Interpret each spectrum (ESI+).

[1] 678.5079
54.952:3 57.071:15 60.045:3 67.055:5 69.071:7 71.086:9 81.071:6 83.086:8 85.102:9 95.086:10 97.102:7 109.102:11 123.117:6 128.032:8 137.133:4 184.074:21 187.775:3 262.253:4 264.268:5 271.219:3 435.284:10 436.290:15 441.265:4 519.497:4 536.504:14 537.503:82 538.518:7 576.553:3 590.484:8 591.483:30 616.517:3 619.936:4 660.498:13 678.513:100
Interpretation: Small ions: 123.117 C9H15+, 109.102 C8H13+, 97.102 C7H13+, 95.086 C7H11+, 85.102 C6H13+, 83.086 C6H11+, 81.071 C6H9+, 71.086 C5H11+, 69.071 C5H9+. RT 13.1 min.

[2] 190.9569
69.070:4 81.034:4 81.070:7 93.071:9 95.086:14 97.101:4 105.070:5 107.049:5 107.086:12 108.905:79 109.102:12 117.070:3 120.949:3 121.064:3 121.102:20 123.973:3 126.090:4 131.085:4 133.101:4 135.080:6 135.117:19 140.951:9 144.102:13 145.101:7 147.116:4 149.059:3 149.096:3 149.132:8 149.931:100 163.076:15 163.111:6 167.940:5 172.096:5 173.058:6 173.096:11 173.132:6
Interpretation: Unknown. RT 13.1 min.

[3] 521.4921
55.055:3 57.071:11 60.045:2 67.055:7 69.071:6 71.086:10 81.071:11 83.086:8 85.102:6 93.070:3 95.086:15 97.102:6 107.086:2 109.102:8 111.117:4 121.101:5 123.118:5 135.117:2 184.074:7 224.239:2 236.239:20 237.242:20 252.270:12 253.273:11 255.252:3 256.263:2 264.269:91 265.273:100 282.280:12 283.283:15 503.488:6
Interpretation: Small ions: 123.118 C9H15+, 109.102 C8H13+, 97.102 C7H13+, 95.086 C7H11+, 85.102 C6H13+, 83.086 C6H11+, 81.071 C6H9+, 71.086 C5H11+, 69.071 C5H9+, 67.055 C5H7+, 57.071 C4H9+. RT 13.1 min.

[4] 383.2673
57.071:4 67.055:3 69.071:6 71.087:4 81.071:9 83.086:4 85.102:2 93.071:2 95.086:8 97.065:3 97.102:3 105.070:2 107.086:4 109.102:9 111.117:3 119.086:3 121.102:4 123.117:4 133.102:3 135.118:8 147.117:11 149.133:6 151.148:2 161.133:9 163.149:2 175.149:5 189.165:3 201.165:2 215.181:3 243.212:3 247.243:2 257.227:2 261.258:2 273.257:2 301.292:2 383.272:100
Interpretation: Small ions: 163.149 C12H19+, 161.133 C12H17+, 149.133 C11H17+, 147.117 C11H15+, 135.118 C10H15+, 133.102 C10H13+, 123.117 C9H15+, 121.102 C9H13+, 119.086 C9H11+, 111.117 C8H15+, 109.102 C8H13+, 107.086 C8H11+, 105.070 C8H9+, 97.102 C7H13+, 97.065 C6H9O+, 95.086 C7H11+, 85.102 C6H13+, 83.086 C6H11+, 81.071 C6H9+, 69.071 C5H9+, 67.055 C5H7+, 57.071 C4H9+. RT 13.1 min.

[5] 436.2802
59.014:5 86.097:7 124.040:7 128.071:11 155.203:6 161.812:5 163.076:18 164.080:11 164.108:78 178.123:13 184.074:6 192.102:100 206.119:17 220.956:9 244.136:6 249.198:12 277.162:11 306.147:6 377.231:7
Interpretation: Tentative composition C26H39NNaO3+. Another ion of the same compound would help confirm this. RT 13.1 min.
Fragment ions: 306.147 C18H21NNaO2+; 206.119 C12H16NO2+; 192.102 C11H14NO2+; 184.074 C10H11NNaO+; 178.123 C11H16NO+; 164.108 C10H14NO+; 163.076 C10H11O2+; 128.071 C6H10NO2+; 124.040 C6H6NO2+; 86.097 C5H12N+

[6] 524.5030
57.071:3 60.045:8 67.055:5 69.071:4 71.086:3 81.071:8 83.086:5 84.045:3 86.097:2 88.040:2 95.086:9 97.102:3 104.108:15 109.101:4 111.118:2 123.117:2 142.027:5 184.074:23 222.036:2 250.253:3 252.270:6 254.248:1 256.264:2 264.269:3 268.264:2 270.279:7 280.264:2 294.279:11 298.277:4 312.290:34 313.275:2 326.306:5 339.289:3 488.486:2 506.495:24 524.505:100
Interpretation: Neutral losses: H2O to 506.495. Small ions: 123.117 C9H15+, 109.101 C8H13+, 104.108 C5H14NO+, 97.102 C7H13+, 95.086 C7H11+, 86.097 C5H12N+, 84.045 C4H6NO+, 83.086 C6H11+, 71.086 C5H11+, 69.071 C5H9+, 67.055 C5H7+, 60.045 C2H6NO+, 57.071 C4H9+. Often a marker: 104.108 (choline); isomers are possible. RT 13.1 min.

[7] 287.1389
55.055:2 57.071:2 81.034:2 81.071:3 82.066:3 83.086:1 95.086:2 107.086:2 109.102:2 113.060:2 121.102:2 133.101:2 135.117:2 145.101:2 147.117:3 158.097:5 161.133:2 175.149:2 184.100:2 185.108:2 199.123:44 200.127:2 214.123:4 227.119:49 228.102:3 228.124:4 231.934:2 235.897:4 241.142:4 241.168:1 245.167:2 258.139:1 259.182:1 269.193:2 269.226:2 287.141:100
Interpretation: Ion C16H19N2O3+, likely [M+H]+ of C16H18N2O3; structure open. RT 13.1 min.
Fragment ions: 287.141 C16H19N2O3+ precursor; 227.119 C14H15N2O+ loss of C2H4O2; 214.123 C14H16NO+ loss of C2H3NO2; 199.123 C13H15N2+ loss of C3H4O3; 185.108 C12H13N2+; 161.133 C12H17+; 158.097 C11H12N+; 147.117 C11H15+; 109.102 C8H13+; 82.066 C5H8N+; 81.071 C6H9+; 81.034 C5H5O+

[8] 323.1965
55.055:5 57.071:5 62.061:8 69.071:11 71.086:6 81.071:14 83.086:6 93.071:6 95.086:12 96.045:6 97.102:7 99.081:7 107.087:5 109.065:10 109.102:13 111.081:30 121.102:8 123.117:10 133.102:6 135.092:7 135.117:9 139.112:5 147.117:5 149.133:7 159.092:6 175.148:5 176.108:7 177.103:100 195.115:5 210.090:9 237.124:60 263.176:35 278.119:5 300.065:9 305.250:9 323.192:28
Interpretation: Tentative composition C17H27N2O4+. Another ion of the same compound would help confirm this. RT 13.1 min.
Fragment ions: 263.176 C15H23N2O2+ loss of C2H4O2; 237.124 C12H17N2O3+ loss of C5H10O; 177.103 C10H13N2O+; 176.108 C11H14NO+; 175.148 C13H19+; 159.092 C10H11N2+; 149.133 C11H17+; 147.117 C11H15+; 139.112 C9H15O+; 135.117 C10H15+; 135.092 C8H11N2+; 133.102 C10H13+; 123.117 C9H15+; 121.102 C9H13+; 111.081 C7H11O+; 109.102 C8H13+; 109.065 C7H9O+; 107.087 C8H11+; 99.081 C6H11O+; 97.102 C7H13+; 96.045 C5H6NO+; 95.086 C7H11+; 93.071 C7H9+; 83.086 C6H11+; 81.071 C6H9+; 71.086 C5H11+; 69.071 C5H9+; 62.061 C2H8NO+; 57.071 C4H9+; 55.055 C4H7+

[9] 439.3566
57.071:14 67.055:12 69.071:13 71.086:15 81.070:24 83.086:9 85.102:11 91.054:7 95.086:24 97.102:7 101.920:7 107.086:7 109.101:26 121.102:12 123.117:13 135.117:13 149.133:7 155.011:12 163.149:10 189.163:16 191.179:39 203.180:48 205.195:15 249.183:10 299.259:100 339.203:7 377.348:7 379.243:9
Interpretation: The ion is C30H47O2+. Likely class: Prenol lipids. RT 13.1 min.
Structure candidates, most likely first: Maprounic acid b805169k075, CC1CCC2(C)CCC3(C)C(=CCC4C5(C)CCC(O)C(C)(C)C5CCC43C)C2C1C(=O)O as [M+H-H2O]+ 0.04; CC1CCC2(C(=O)O)CCC3(C)C(=CCC4C5(C)CC=CC(C)(C)C5CCC43C)C2C1C as [M+H]+ 0.04; Oleanolic acid, CC1(C)CCC2(C(=O)O)CCC3(C)C(=CCC4C5(C)CCC(O)C(C)(C)C5CCC43C)C2C1 as [M+H-H2O]+ 0.03; not listed 0.89
Fragment ions: 205.195 C15H25+; 203.180 C15H23+; 191.179 C14H23+; 163.149 C12H19+; 149.133 C11H17+; 135.117 C10H15+; 123.117 C9H15+; 121.102 C9H13+; 109.101 C8H13+; 107.086 C8H11+; 97.102 C7H13+; 95.086 C7H11+; 91.054 C7H7+; 85.102 C6H13+; 83.086 C6H11+; 81.070 C6H9+; 71.086 C5H11+; 69.071 C5H9+; 67.055 C5H7+; 57.071 C4H9+

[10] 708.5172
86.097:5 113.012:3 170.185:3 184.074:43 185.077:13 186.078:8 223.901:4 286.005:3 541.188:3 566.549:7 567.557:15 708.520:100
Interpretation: Tentative composition C37H75NO9P+. RT 13.1 min.
Structure candidates for C37H75NO9P [M]+, most likely first: CCCCCCCCCCCCCCCC(=O)OCC(COP(=O)(O)OCC[N+](C)(C)C)OC(=O)CCCCCCCCCCCOC 0.06; not listed 0.94
Fragment ions: 708.520 C37H75NO9P+ precursor; 184.074 C5H15NO4P+; 86.097 C5H12N+

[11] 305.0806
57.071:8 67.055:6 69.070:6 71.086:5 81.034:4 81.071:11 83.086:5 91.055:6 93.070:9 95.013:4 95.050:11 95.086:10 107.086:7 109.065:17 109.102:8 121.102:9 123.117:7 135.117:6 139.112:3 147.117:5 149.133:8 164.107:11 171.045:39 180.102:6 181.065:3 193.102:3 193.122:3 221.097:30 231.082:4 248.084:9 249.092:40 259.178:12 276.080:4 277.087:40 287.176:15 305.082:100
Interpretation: Tentative composition C19H13O4+. RT 13.1 min.

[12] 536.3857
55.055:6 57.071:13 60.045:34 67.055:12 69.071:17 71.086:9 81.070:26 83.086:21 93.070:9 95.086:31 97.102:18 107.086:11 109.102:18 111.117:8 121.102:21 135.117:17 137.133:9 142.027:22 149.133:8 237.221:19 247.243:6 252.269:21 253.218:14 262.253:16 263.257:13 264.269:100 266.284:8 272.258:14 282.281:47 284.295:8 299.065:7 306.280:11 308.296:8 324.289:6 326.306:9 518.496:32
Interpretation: Small ions: 149.133 C11H17+, 137.133 C10H17+, 121.102 C9H13+, 111.117 C8H15+, 109.102 C8H13+, 107.086 C8H11+, 97.102 C7H13+, 95.086 C7H11+, 93.070 C7H9+, 83.086 C6H11+, 81.070 C6H9+, 71.086 C5H11+, 69.071 C5H9+, 67.055 C5H7+, 60.045 C2H6NO+, 57.071 C4H9+, 55.055 C4H7+. RT 13.1 min.

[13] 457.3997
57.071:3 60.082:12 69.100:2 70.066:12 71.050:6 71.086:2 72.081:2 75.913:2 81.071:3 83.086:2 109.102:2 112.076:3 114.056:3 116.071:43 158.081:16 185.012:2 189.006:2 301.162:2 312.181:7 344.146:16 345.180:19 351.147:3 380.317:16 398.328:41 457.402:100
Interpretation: Neutral losses: C3H9N to 398.328. Small ions: 116.071 C5H10NO2+, 114.056 C5H8NO2+, 112.076 C6H10NO+, 109.102 C8H13+, 83.086 C6H11+, 81.071 C6H9+, 71.050 C4H7O+, 70.066 C4H8N+, 60.082 C3H10N+, 57.071 C4H9+. Often a marker: 70.066 (proline immonium); isomers are possible. RT 13.1 min.

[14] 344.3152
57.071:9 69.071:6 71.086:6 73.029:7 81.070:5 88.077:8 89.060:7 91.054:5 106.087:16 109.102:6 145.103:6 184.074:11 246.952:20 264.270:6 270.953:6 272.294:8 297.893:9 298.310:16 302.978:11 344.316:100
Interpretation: Neutral losses: CH2O2 to 298.310. Small ions: 109.102 C8H13+, 106.087 C4H12NO2+, 91.054 C7H7+, 89.060 C4H9O2+, 88.077 C4H10NO+, 81.070 C6H9+, 73.029 C3H5O2+, 71.086 C5H11+, 69.071 C5H9+. Often a marker: 91.054 (benzyl or tropylium), 89.060 (polyethylene glycol unit); isomers are possible. RT 13.1 min.

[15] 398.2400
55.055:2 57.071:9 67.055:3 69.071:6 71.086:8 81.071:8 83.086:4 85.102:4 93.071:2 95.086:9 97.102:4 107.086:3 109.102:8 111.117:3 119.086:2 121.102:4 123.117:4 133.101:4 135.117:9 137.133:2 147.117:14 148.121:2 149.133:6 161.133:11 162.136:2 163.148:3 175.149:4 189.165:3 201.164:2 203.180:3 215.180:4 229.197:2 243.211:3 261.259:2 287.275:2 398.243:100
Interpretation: Small ions: 161.133 C12H17+, 149.133 C11H17+, 147.117 C11H15+, 137.133 C10H17+, 135.117 C10H15+, 133.101 C10H13+, 123.117 C9H15+, 121.102 C9H13+, 119.086 C9H11+, 111.117 C8H15+, 109.102 C8H13+, 107.086 C8H11+, 97.102 C7H13+, 95.086 C7H11+, 93.071 C7H9+, 85.102 C6H13+, 83.086 C6H11+, 81.071 C6H9+, 71.086 C5H11+, 69.071 C5H9+, 67.055 C5H7+, 55.055 C4H7+. RT 13.1 min.

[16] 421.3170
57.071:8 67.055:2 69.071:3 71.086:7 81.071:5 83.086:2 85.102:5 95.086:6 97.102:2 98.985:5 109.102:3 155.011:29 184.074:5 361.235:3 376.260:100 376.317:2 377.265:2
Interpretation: Ranked ion formulas (unconfirmed): C23H41N4O3+ (63% of fragment height). Neutral losses: C2H7N to 376.260. Small ions: 95.086 C7H11+, 85.102 C6H13+, 71.086 C5H11+, 57.071 C4H9+. RT 13.1 min.

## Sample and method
Source given for the study: cereal vinegar sediment (food)
Acquired on: Q Exactive HF-X
Method: positive mode, HSS T3, Q Exactive HF-X
Material: cereal vinegar sediment
Extract: 80% methanol
Dataset: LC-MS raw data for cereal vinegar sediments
